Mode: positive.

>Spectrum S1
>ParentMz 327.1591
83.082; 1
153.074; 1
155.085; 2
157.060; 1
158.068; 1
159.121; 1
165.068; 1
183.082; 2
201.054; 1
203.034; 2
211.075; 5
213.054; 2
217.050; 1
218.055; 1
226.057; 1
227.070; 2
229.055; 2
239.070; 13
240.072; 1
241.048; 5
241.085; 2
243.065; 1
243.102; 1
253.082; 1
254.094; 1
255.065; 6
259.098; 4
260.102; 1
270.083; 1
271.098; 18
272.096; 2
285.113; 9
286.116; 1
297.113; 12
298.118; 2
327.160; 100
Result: Ion C20H23O4+, likely [M+H]+ of C20H22O4; structure open. Estimated probability 0.98. Elutes at 9.0 min.
Structure candidates for C20H22O4 [M+H]+, most likely first: Dentatin, C=CC(C)(C)c1c2c(c(OC)c3ccc(=O)oc13)C=CC(C)(C)O2 0.29; C=CC(C)(C)c1c(OC)c2c(c3ccc(=O)oc13)OC(C)(C)C=C2 0.17; not listed 0.54
Annotated peaks: m/z 327.160 C20H23O4+ precursor; m/z 297.113 C18H17O4+ (loss of C2H6); m/z 285.113 C17H17O4+ (loss of C3H6); m/z 255.065 C15H11O4+ (loss of C5H12); m/z 243.102 C15H15O3+ (loss of C5H8O); m/z 243.065 C14H11O4+ (loss of C6H12); m/z 241.085 C15H13O3+ (loss of C5H10O); m/z 241.048 C14H9O4+ (loss of C6H14); m/z 239.070 C15H11O3+ (loss of C5H12O); m/z 227.070 C14H11O3+ (loss of C6H12O); m/z 217.050 C12H9O4+ (loss of C8H14); m/z 213.054 C13H9O3+ (loss of C7H14O); m/z 211.075 C14H11O2+ (loss of C6H12O2); m/z 203.034 C11H7O4+ (loss of C9H16); m/z 201.054 C12H9O3+ (loss of C8H14O); m/z 155.085 C12H11+ (loss of C8H12O4)

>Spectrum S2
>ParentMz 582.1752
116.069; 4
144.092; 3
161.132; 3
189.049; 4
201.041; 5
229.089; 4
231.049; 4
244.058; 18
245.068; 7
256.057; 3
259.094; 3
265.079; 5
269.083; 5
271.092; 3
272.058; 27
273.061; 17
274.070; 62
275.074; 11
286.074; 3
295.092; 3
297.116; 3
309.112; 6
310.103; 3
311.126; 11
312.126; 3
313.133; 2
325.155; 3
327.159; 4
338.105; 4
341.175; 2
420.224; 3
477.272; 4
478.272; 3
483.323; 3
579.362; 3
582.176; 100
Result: Tentative composition C33H28NO9+. Estimated probability 0.85. Elutes at 8.9 min.
Annotated peaks: m/z 582.176 C33H28NO9+ precursor; m/z 311.126 C19H19O4+; m/z 309.112 C19H17O4+; m/z 274.070 C14H12NO5+; m/z 273.061 C14H11NO5+•; m/z 245.068 C13H11NO4+•; m/z 244.058 C10H12O7+•; m/z 231.049 C9H11O7+; m/z 161.132 C12H17+

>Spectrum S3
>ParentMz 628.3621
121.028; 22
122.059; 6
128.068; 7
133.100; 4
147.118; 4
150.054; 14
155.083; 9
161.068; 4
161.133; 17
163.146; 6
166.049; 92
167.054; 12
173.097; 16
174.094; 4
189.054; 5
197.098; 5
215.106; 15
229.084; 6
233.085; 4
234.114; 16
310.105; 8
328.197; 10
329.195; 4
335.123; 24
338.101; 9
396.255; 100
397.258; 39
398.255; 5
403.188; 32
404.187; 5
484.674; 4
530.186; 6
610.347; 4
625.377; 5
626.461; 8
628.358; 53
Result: Tentative composition C39H50NO6+. Estimated probability 0.65. Elutes at 8.9 min.
Annotated peaks: m/z 628.358 C39H50NO6+ precursor; m/z 404.187 C25H26NO4+; m/z 403.188 C26H27O4+; m/z 398.255 C21H36NO6+; m/z 338.101 C19H16NO5+; m/z 329.195 C17H29O6+; m/z 229.084 C14H13O3+; m/z 215.106 C14H15O2+; m/z 189.054 C11H9O3+; m/z 166.049 C8H8NO3+; m/z 161.133 C12H17+; m/z 150.054 C8H8NO2+; m/z 122.059 C7H8NO+; m/z 121.028 C7H5O2+

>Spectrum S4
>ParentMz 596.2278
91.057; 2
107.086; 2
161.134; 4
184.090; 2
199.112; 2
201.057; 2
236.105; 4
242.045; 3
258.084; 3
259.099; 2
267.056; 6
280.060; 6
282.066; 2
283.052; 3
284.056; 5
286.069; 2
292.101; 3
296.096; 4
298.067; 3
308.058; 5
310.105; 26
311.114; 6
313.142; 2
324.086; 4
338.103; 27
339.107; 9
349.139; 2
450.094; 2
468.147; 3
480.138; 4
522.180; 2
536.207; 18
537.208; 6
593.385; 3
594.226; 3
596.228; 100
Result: Tentative composition C35H34NO8+. This ion alone may not settle the call. Estimated probability 0.51. Elutes at 9.1 min.
Annotated peaks: m/z 536.207 C33H30NO6+ (loss of C2H4O2); m/z 338.103 C19H16NO5+; m/z 324.086 C18H14NO5+; m/z 313.142 C19H21O4+; m/z 311.114 C18H17NO4+•; m/z 310.105 C15H18O7+•; m/z 298.067 C13H14O8+•; m/z 292.101 C11H18NO8+; m/z 284.056 C15H10NO5+; m/z 280.060 C16H10NO4+; m/z 242.045 C13H8NO4+; m/z 199.112 C14H15O+

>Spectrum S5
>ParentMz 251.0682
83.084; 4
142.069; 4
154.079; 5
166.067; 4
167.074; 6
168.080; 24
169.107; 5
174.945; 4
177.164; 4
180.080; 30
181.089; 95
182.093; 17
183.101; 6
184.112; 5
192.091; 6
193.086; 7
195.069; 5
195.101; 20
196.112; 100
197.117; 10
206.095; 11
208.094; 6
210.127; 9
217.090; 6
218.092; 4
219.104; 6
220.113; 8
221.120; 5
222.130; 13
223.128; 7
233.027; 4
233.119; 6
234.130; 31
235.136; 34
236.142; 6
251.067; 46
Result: Tentative composition C14H12NaO3+. A better scan would help confirm this. Some main peaks are unassigned, so the spectrum may be mixed. Elutes at 9.1 min.

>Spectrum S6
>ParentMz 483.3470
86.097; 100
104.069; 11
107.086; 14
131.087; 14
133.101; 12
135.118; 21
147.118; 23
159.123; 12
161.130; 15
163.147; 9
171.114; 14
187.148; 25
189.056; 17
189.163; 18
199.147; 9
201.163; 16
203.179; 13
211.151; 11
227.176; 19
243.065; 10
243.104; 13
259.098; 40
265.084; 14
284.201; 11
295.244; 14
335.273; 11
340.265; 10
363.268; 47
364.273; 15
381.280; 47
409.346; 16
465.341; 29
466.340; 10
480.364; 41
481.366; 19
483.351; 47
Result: Losses from the precursor: C2H2O3 to 409.346. By mass alone: 133.101 C10H13+, 107.086 C8H11+, 86.097 C5H12N+. No formula scored well. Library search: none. Elutes at 9.4 min.

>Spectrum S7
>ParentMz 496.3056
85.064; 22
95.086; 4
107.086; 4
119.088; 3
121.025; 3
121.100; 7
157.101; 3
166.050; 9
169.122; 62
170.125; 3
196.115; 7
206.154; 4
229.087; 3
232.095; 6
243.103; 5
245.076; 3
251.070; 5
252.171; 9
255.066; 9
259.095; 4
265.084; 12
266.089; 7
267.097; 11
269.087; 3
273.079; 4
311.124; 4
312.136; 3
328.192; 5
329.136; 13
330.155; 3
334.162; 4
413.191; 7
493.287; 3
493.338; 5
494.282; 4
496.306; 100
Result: By mass alone: 169.122 C10H17O2+, 107.086 C8H11+, 95.086 C7H11+. No formula scored well. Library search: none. Elutes at 8.9 min.

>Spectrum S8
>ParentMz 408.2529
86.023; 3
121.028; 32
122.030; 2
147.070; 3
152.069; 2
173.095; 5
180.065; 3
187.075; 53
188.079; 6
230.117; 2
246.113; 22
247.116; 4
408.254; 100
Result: Tentative composition C26H34NO3+. A better scan would help confirm this. Estimated probability 0.77. Elutes at 9.1 min.
Annotated peaks: m/z 408.254 C26H34NO3+ precursor; m/z 246.113 C14H16NO3+ (loss of C12H18); m/z 230.117 C14H16NO2+ (loss of C12H18O); m/z 187.075 C12H11O2+; m/z 180.065 C9H10NO3+; m/z 173.095 C12H13O+; m/z 121.028 C7H5O2+; m/z 86.023 C3H4NO2+

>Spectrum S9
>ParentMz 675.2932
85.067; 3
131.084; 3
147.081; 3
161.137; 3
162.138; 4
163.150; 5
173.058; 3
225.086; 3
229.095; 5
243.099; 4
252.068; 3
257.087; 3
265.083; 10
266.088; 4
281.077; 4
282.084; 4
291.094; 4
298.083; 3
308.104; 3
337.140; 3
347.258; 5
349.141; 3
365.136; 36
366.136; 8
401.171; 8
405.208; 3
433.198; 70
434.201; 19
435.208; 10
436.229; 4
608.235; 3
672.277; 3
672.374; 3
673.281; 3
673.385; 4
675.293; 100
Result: Tentative composition C40H44NaO8+. Estimated probability 0.53. Elutes at 9.0 min.
Annotated peaks: m/z 675.293 C40H44NaO8+ precursor; m/z 433.198 C25H30NaO5+; m/z 401.171 C24H26NaO4+; m/z 365.136 C20H22NaO5+; m/z 347.258 C22H35O3+; m/z 337.140 C19H22NaO4+; m/z 281.077 C15H14NaO4+; m/z 265.083 C15H14NaO3+; m/z 243.099 C13H16NaO3+; m/z 173.058 C9H10NaO2+

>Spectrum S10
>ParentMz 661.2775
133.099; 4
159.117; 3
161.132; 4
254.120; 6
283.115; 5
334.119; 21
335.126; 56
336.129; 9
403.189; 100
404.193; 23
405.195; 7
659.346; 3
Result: Ion C39H42NaO8+, likely [M+Na]+ of C39H42O8; structure open. Estimated probability 0.80. Elutes at 9.2 min.
Annotated peaks: m/z 403.189 C26H27O4+; m/z 335.126 C19H20NaO4+; m/z 334.119 C21H18O4+•; m/z 283.115 C12H20NaO6+

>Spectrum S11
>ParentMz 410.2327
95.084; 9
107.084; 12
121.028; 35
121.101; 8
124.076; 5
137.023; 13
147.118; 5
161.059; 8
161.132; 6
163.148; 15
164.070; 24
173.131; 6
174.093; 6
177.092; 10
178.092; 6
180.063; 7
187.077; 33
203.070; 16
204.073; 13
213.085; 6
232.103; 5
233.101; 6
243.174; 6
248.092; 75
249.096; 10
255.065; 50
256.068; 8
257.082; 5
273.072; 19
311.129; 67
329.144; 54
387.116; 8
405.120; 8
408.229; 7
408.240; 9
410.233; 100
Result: Tentative composition C25H32NO4+. Estimated probability 0.59. Elutes at 8.9 min.
Annotated peaks: m/z 410.233 C25H32NO4+ precursor; m/z 255.065 C15H11O4+ (loss of C10H21N); m/z 248.092 C13H14NO4+ (loss of C12H18); m/z 243.174 C17H23O+ (loss of C8H9NO3); m/z 203.070 C12H11O3+; m/z 164.070 C9H10NO2+; m/z 163.148 C12H19+; m/z 161.132 C12H17+; m/z 161.059 C10H9O2+; m/z 137.023 C7H5O3+; m/z 124.076 C7H10NO+; m/z 121.101 C9H13+; m/z 121.028 C7H5O2+; m/z 107.084 C8H11+

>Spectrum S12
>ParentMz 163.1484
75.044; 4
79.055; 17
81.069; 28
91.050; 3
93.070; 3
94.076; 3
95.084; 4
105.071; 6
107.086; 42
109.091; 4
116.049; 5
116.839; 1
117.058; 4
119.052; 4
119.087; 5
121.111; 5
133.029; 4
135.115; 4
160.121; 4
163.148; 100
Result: Ion formula C12H19+; adduct and structure open. A better scan would help confirm this. Estimated probability 0.98. Elutes at 8.9 min.
Annotated peaks: m/z 163.148 C12H19+ precursor; m/z 107.086 C8H11+ (loss of C4H8); m/z 105.071 C8H9+ (loss of C4H10); m/z 93.070 C7H9+ (loss of C5H10); m/z 81.069 C6H9+ (loss of C6H10); m/z 79.055 C6H7+ (loss of C6H12)

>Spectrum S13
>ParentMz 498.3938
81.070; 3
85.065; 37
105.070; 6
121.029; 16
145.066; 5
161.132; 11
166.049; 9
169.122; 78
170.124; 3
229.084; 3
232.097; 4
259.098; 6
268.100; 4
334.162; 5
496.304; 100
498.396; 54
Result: By mass alone: 169.122 C10H17O2+, 161.132 C12H17+, 105.070 C8H9+, 85.065 C5H9O+. No formula scored well. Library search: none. Elutes at 9.1 min.

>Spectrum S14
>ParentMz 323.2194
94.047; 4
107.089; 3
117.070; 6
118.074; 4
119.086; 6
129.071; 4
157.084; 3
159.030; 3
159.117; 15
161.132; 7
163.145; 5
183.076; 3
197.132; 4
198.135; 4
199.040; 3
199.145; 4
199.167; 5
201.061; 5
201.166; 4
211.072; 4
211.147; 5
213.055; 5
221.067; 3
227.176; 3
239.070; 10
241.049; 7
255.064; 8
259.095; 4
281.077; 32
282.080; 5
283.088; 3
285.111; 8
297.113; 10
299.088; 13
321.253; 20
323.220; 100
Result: By mass alone: 161.132 C12H17+, 117.070 C9H9+. No formula scored well. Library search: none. Elutes at 9.1 min.

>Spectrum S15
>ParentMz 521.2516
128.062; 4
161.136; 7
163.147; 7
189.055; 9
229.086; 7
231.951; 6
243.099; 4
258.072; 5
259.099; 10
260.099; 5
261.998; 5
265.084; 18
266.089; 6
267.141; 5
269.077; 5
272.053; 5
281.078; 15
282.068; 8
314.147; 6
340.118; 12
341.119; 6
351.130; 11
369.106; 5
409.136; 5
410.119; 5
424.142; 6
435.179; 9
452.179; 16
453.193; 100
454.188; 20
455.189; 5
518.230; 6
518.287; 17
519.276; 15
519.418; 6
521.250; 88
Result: Tentative composition C29H38NaO7+. A better scan would help confirm this. Elutes at 8.9 min.

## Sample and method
Source: Citrus sinensis
MS platform: maXis 4G
Preparation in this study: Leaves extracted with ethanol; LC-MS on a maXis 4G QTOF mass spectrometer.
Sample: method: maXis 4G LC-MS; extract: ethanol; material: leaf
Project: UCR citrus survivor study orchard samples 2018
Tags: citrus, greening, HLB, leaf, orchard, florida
